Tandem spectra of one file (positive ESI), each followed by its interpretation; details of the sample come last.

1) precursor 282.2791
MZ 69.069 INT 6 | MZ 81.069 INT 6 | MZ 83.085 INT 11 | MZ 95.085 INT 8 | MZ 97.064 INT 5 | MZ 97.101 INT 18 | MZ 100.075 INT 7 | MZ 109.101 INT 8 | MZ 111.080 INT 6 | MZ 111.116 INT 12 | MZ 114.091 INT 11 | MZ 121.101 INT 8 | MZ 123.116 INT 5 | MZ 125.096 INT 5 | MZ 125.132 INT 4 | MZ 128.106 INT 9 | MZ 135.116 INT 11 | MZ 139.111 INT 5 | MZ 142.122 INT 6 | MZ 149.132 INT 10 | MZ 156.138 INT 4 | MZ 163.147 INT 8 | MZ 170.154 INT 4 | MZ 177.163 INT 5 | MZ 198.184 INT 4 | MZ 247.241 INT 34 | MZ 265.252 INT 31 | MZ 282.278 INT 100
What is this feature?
Tentatively the lipid FA 18:1 amide (C18H35NO, [M+H]+). Confidence 0.53. Observed at 10.6 min.
Assigned peaks: m/z 282.278 precursor; m/z 265.252 C18H33O+ (NH3 lost); m/z 247.241 C18H31+ (H2O + NH3 lost); m/z 198.184 C12H24NO+ (C6H12 lost); m/z 170.154 C10H20NO+; m/z 156.138 C9H18NO+; m/z 149.132 C11H17+; m/z 142.122 C8H16NO+; m/z 139.111 C9H15O+; m/z 135.116 C10H15+; m/z 128.106 C7H14NO+; m/z 125.132 C9H17+; m/z 125.096 C8H13O+; m/z 123.116 C9H15+; m/z 121.101 C9H13+; m/z 114.091 C6H12NO+; m/z 111.116 C8H15+; m/z 111.080 C7H11O+; m/z 109.101 C8H13+; m/z 100.075 C5H10NO+; m/z 97.101 C7H13+; m/z 97.064 C6H9O+; m/z 95.085 C7H11+; m/z 83.085 C6H11+; m/z 81.069 C6H9+; m/z 69.069 C5H9+

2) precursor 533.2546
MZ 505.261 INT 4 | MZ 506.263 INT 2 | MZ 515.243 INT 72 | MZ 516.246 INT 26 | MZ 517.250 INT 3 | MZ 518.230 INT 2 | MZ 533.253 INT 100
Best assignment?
Best ion formula, uncertain: C33H33N4O3+. Confidence 0.60. Observed at 10.8 min.
Assigned peaks: m/z 533.253 precursor; m/z 515.243 C33H31N4O2+ (H2O lost)

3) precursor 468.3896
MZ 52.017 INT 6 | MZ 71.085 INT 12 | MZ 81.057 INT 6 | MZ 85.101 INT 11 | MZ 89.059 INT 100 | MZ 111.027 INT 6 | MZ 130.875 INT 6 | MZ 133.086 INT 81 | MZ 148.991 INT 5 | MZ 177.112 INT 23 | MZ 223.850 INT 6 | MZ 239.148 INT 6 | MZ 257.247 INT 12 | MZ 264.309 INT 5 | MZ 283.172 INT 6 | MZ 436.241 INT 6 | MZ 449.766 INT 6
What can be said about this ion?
[M+NH4]+ of C24H50O7; a weak lead is Hexaethylene glycol monododecyl ether, CCCCCCCCCCCCOCCOCCOCCOCCOCCOCCO or something close to it. Likely class: Organooxygen compounds. Confidence 0.52. Observed at 10.9 min.
Ranked candidates for C24H50O7 [M+NH4]+: 52% Hexaethylene glycol monododecyl ether, CCCCCCCCCCCCOCCOCCOCCOCCOCCOCCO; 48% not listed
Assigned peaks: m/z 257.247 C16H33O2+; m/z 239.148 C10H23O6+; m/z 85.101 C6H13+; m/z 71.085 C5H11+

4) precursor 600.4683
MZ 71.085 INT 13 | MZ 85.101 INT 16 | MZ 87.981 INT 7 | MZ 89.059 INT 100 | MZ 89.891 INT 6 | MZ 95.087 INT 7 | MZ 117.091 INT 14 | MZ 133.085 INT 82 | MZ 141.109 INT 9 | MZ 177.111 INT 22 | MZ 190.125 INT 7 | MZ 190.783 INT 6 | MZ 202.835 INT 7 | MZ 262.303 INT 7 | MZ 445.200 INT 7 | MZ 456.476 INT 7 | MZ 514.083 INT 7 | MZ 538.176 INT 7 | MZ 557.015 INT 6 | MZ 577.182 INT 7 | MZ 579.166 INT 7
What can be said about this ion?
Likely Polidocanol, CCCCCCCCCCCCOCCOCCOCCOCCOCCOCCOCCOCCOCCO or a close isomer (C30H62O10, [M+NH4]+). Likely class: Organooxygen compounds. Confidence 0.79. Observed at 11.0 min.
Ranked candidates for C30H62O10 [M+NH4]+: 79% Polidocanol, CCCCCCCCCCCCOCCOCCOCCOCCOCCOCCOCCOCCOCCO; 21% not listed
Assigned peaks: m/z 177.111 C8H17O4+; m/z 133.085 C6H13O3+; m/z 117.091 C6H13O2+; m/z 89.059 C4H9O2+; m/z 85.101 C6H13+; m/z 71.085 C5H11+

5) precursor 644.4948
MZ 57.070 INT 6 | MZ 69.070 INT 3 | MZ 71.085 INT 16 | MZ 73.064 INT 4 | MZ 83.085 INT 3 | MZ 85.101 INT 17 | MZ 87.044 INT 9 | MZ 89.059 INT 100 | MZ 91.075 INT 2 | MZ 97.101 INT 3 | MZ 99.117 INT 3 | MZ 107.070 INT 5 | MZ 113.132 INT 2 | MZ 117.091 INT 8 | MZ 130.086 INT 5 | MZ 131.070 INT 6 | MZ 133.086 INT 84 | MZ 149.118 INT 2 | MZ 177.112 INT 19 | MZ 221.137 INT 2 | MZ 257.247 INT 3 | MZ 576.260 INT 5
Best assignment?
[M+NH4]+ of C32H66O11; a weak lead is CCCCCCCCCCCCOCCOCCOCCOCCOCCOCCOCCOCCOCCOCCO or something close to it. Likely class: Organooxygen compounds. Confidence 0.52. Observed at 11.1 min.
Ranked candidates for C32H66O11 [M+NH4]+: 52% CCCCCCCCCCCCOCCOCCOCCOCCOCCOCCOCCOCCOCCOCCO; 48% not listed
Assigned peaks: m/z 177.112 C8H17O4+; m/z 133.086 C6H13O3+; m/z 131.070 C6H11O3+; m/z 117.091 C6H13O2+; m/z 107.070 C4H11O3+; m/z 89.059 C4H9O2+; m/z 87.044 C4H7O2+; m/z 85.101 C6H13+; m/z 71.085 C5H11+; m/z 57.070 C4H9+

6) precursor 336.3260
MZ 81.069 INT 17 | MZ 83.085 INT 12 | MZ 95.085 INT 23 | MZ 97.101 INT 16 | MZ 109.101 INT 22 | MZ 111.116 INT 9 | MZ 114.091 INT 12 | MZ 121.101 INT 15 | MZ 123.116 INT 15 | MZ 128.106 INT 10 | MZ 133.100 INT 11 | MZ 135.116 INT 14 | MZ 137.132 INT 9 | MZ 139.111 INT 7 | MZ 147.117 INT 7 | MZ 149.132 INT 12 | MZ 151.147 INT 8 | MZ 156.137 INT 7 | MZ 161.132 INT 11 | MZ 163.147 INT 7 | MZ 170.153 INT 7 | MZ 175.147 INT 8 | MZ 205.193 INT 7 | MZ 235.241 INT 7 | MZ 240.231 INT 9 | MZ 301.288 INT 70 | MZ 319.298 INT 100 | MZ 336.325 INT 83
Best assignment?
Ion formula C22H42NO+; adduct and structure open. Confidence 0.99. Observed at 11.2 min.
Assigned peaks: m/z 336.325 precursor; m/z 319.298 C22H39O+ (NH3 lost); m/z 301.288 C22H37+ (H2O + NH3 lost); m/z 240.231 C15H30NO+ (C7H12 lost); m/z 235.241 C17H31+; m/z 175.147 C13H19+; m/z 170.153 C10H20NO+; m/z 163.147 C12H19+; m/z 161.132 C12H17+; m/z 156.137 C9H18NO+; m/z 151.147 C11H19+; m/z 149.132 C11H17+; m/z 147.117 C11H15+; m/z 139.111 C9H15O+; m/z 137.132 C10H17+; m/z 135.116 C10H15+; m/z 133.100 C10H13+; m/z 128.106 C7H14NO+; m/z 123.116 C9H15+; m/z 121.101 C9H13+; m/z 114.091 C6H12NO+; m/z 111.116 C8H15+; m/z 109.101 C8H13+; m/z 97.101 C7H13+; m/z 95.085 C7H11+; m/z 83.085 C6H11+; m/z 81.069 C6H9+

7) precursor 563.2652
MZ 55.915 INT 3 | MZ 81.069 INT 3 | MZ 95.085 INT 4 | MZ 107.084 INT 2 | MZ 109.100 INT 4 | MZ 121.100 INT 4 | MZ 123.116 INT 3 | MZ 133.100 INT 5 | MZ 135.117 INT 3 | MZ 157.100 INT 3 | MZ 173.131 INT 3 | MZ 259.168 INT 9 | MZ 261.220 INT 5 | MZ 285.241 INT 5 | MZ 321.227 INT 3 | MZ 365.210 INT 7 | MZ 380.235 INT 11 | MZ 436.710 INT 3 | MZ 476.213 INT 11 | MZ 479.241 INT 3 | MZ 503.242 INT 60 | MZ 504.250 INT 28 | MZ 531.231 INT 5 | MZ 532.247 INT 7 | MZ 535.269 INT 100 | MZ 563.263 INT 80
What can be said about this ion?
Mass differences fit CO to 535.269, C2H4O2 to 503.242. No confident formula. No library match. Observed at 11.3 min.

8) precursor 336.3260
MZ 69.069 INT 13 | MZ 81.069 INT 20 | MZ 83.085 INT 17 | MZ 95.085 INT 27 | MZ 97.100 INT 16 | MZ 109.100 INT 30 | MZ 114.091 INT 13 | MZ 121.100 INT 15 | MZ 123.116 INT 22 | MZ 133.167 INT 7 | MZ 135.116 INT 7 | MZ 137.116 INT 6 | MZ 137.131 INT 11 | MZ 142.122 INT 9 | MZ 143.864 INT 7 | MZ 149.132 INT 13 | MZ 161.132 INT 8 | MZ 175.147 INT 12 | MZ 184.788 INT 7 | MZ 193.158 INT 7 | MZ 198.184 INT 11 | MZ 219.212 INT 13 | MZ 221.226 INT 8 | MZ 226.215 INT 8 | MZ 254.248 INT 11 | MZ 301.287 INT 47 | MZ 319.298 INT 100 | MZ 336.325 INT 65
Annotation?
Tentatively the lipid FA 22:2 amide (C22H41NO, [M+H]+). Confidence 0.59. Observed at 11.5 min.
Assigned peaks: m/z 336.325 precursor; m/z 319.298 C22H39O+ (NH3 lost); m/z 301.287 C22H37+ (H2O + NH3 lost); m/z 254.248 C16H32NO+ (C6H10 lost); m/z 226.215 C14H28NO+; m/z 221.226 C16H29+; m/z 193.158 C13H21O+; m/z 175.147 C13H19+; m/z 161.132 C12H17+; m/z 149.132 C11H17+; m/z 142.122 C8H16NO+; m/z 137.131 C10H17+; m/z 135.116 C10H15+; m/z 123.116 C9H15+; m/z 121.100 C9H13+; m/z 114.091 C6H12NO+; m/z 109.100 C8H13+; m/z 97.100 C7H13+; m/z 95.085 C7H11+; m/z 83.085 C6H11+; m/z 81.069 C6H9+; m/z 69.069 C5H9+

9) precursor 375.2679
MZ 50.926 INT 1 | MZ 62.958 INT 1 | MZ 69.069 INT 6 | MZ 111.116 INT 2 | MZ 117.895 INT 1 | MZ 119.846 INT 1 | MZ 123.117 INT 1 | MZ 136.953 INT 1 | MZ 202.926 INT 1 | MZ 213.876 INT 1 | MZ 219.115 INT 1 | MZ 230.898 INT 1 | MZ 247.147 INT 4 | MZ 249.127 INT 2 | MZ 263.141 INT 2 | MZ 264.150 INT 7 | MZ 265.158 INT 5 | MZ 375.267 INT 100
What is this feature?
Best ion formula, uncertain: C27H35O+. Confidence 0.58. Observed at 11.5 min.
Ranked candidates for C27H34O [M+H]+: 15% CC(C)CC=CC(C)C1CC=C2C3=C(C=CC21C)C1(C)CCC(=O)C=C1C=C3 (in silico); 85% not listed
Assigned peaks: m/z 375.267 precursor; m/z 265.158 C19H21O+; m/z 264.150 C19H20O+•; m/z 249.127 C18H17O+; m/z 247.147 C19H19+; m/z 219.115 C17H15+; m/z 123.117 C9H15+; m/z 111.116 C8H15+; m/z 69.069 C5H9+

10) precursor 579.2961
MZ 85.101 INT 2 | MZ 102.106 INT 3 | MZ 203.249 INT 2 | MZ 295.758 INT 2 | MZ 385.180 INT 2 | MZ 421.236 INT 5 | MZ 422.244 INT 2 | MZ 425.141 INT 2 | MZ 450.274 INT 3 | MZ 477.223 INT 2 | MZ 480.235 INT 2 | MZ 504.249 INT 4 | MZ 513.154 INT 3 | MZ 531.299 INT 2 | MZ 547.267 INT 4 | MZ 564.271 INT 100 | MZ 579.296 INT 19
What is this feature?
Best ion formula, uncertain: C35H39N4O4+. Confidence 0.73. Observed at 11.6 min.
Ranked candidates for C35H38N4O4 [M+H]+: 13% CCC1=C(C)C2=NC1=CC1=C(C)C3=C(O)CC(=C4NC(=C(C)C5=NC(=C2)C(C(C)=O)=C5C)C(C)C4CCC(=O)OC)C3=N1; 9% CCC(O)=C1C2=NC(=C1C)C=C1NC(=C3CC(=O)C4=C(C)C(=CC5=NC(=C2)C(C)=C5CC)N=C34)C(CCC(=O)OC)C1C; 78% not listed
Assigned peaks: m/z 579.296 precursor; m/z 564.271 C34H36N4O4+•

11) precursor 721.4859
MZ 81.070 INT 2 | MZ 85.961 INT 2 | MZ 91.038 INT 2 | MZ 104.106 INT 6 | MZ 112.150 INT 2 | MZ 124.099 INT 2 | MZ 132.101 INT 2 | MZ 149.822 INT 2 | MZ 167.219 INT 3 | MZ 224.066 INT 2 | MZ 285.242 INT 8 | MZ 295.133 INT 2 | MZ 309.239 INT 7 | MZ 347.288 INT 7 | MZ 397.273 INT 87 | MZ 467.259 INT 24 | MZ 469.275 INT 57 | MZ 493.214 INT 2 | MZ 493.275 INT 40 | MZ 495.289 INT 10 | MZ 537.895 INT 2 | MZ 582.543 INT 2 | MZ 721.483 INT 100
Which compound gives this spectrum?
Fragments with one fitting formula: 104.106 C5H14NO+. No confident formula. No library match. Observed at 11.8 min.

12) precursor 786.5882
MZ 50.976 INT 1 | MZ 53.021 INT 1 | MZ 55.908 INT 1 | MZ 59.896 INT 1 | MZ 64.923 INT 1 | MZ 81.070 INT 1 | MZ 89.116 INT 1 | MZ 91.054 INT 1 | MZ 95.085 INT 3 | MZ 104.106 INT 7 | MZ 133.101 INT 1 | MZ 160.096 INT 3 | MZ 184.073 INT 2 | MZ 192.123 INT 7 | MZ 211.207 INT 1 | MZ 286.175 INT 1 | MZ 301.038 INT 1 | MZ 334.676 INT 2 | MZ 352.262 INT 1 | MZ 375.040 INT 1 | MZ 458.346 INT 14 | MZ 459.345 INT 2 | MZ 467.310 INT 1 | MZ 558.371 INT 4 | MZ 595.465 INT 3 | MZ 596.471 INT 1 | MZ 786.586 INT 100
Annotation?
Best ion formula, uncertain: C47H80NO8+. Observed at 11.9 min.
Assigned peaks: m/z 786.586 precursor; m/z 459.345 C29H47O4+; m/z 458.346 C25H48NO6+; m/z 352.262 C24H34NO+; m/z 192.123 C8H18NO4+; m/z 184.073 C9H12O4+•; m/z 160.096 C7H14NO3+; m/z 133.101 C10H13+; m/z 104.106 C5H14NO+; m/z 95.085 C7H11+; m/z 91.054 C7H7+; m/z 81.070 C6H9+

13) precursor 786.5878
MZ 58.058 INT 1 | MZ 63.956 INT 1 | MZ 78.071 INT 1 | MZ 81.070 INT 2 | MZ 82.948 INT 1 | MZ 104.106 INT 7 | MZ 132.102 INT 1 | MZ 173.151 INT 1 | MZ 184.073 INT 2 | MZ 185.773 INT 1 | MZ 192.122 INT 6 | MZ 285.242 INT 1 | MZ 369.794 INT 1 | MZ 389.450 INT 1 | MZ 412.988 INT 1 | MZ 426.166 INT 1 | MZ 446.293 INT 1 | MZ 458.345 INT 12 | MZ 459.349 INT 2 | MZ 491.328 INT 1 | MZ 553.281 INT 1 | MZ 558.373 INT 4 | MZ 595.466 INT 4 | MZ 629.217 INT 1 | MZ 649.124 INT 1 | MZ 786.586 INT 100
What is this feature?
Best ion formula, uncertain: C47H80NO8+. Observed at 11.9 min.
Assigned peaks: m/z 786.586 precursor; m/z 458.345 C25H48NO6+; m/z 192.122 C8H18NO4+; m/z 184.073 C9H12O4+•; m/z 132.102 C6H14NO2+; m/z 104.106 C5H14NO+; m/z 81.070 C6H9+

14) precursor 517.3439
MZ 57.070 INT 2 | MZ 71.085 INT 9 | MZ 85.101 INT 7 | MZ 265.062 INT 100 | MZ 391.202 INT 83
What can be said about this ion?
Best ion formula, uncertain: C31H50O4P+. Likely class: Organic phosphoric acids and derivatives. Confidence 0.88. Observed at 11.9 min.
Assigned peaks: m/z 391.202 C22H32O4P+; m/z 265.062 C13H14O4P+; m/z 85.101 C6H13+; m/z 71.085 C5H11+

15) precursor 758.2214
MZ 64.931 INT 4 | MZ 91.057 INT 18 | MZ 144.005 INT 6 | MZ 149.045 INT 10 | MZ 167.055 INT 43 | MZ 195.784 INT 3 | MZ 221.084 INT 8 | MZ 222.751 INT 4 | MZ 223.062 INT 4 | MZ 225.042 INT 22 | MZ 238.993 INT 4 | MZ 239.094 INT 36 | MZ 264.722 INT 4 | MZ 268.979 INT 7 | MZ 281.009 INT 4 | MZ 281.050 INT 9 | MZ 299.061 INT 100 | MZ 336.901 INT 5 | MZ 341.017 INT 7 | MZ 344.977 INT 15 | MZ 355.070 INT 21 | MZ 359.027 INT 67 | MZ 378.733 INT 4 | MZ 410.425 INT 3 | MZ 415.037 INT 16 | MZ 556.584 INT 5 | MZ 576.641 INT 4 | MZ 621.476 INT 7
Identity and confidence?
Likely siloxane background ion. Confidence 0.95. Observed at 12.0 min.

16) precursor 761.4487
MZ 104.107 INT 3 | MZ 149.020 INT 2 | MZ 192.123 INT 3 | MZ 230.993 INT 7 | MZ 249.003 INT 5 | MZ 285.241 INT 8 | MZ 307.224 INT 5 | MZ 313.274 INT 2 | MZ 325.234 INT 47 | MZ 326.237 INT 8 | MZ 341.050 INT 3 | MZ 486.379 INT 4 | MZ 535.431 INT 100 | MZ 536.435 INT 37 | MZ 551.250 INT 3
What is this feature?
Tentatively the lipid SQDG 28:0 (C37H70O12S, [M+Na]+). Confidence 0.69. Observed at 12.1 min.
Assigned peaks: m/z 535.431 C31H60NaO5+; m/z 325.234 C17H34NaO4+; m/z 307.224 C17H32NaO3+; m/z 285.241 C17H33O3+; m/z 249.003 C6H10NaO7S+; m/z 230.993 C6H8NaO6S+

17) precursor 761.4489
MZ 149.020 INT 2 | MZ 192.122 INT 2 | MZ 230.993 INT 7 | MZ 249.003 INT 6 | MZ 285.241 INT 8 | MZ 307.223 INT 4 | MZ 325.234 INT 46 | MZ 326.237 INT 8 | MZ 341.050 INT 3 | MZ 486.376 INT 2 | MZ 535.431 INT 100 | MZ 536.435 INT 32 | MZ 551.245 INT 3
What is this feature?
Tentatively the lipid SQDG 28:0 (C37H70O12S, [M+Na]+). Confidence 0.69. Observed at 12.1 min.
Assigned peaks: m/z 535.431 C31H60NaO5+; m/z 325.234 C17H34NaO4+; m/z 307.223 C17H32NaO3+; m/z 285.241 C17H33O3+; m/z 249.003 C6H10NaO7S+; m/z 230.993 C6H8NaO6S+

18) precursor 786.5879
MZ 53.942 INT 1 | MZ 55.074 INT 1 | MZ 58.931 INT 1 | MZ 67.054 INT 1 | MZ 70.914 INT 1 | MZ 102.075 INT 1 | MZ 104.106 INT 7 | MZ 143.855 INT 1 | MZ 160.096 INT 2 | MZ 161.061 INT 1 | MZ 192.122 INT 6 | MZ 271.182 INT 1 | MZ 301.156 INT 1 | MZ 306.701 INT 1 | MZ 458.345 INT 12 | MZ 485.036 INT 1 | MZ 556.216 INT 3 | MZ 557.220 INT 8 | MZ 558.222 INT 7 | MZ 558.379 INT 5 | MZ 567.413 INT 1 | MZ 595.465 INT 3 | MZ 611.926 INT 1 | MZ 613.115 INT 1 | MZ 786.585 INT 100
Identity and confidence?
Ion formula C47H80NO8+; adduct and structure open. A better scan would help confirm this. Observed at 12.1 min.

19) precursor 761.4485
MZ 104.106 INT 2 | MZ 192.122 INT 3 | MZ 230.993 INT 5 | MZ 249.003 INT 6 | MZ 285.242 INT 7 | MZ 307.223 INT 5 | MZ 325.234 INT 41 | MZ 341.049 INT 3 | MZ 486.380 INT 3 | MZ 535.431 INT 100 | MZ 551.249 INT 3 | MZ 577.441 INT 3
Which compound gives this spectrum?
Tentatively the lipid SQDG 28:0 (C37H70O12S, [M+Na]+). Confidence 0.68. Observed at 12.4 min.
Assigned peaks: m/z 535.431 C31H60NaO5+; m/z 325.234 C17H34NaO4+; m/z 307.223 C17H32NaO3+; m/z 285.242 C17H33O3+

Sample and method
Source given for the study: environmental samples
Acquired on: LTQ Orbitrap Elite
Sample: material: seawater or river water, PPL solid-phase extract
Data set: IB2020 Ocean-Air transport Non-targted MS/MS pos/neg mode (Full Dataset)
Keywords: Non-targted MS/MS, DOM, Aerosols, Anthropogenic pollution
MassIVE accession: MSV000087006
